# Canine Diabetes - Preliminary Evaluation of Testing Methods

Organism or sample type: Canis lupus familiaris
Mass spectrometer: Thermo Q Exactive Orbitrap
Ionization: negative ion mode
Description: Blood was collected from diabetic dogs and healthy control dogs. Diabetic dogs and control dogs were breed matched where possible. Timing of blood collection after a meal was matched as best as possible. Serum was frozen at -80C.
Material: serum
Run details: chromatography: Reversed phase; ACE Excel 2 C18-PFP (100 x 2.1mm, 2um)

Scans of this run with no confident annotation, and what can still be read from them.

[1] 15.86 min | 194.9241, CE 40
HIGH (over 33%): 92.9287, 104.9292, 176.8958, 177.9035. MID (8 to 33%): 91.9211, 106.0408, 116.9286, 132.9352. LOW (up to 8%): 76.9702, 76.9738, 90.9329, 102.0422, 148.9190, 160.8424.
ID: Likely inorganic or metal-containing ion.

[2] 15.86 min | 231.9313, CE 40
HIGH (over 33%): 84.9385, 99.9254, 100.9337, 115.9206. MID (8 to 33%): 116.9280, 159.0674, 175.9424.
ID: Likely inorganic or metal-containing ion.

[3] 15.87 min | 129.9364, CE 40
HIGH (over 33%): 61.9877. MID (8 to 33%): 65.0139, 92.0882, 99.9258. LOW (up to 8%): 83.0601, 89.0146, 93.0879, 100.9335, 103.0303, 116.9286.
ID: Likely inorganic or metal-containing ion. The spectrum may be mixed.

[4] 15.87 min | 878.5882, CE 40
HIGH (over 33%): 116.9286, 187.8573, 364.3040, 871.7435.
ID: Best ion formula, uncertain: C47H86NNaO10P-. Another ion of the same compound would help confirm this. Much of the strong signal is not assigned to this ion.

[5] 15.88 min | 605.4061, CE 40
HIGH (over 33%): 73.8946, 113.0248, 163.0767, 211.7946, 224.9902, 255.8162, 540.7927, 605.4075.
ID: Best ion formula, uncertain: C35H57O8-. Much of the strong signal is not assigned to this ion.

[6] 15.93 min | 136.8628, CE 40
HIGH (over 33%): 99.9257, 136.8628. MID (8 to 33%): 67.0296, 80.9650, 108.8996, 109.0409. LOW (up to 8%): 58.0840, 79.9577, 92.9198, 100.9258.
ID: Likely inorganic or metal-containing ion. The spectrum may be mixed.

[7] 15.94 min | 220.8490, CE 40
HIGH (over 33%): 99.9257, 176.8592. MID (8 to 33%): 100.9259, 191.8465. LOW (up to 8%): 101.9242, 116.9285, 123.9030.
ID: Likely inorganic or metal-containing ion.

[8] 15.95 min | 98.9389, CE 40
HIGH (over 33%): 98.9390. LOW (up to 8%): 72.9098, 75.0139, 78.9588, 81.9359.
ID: Likely inorganic or metal-containing ion.
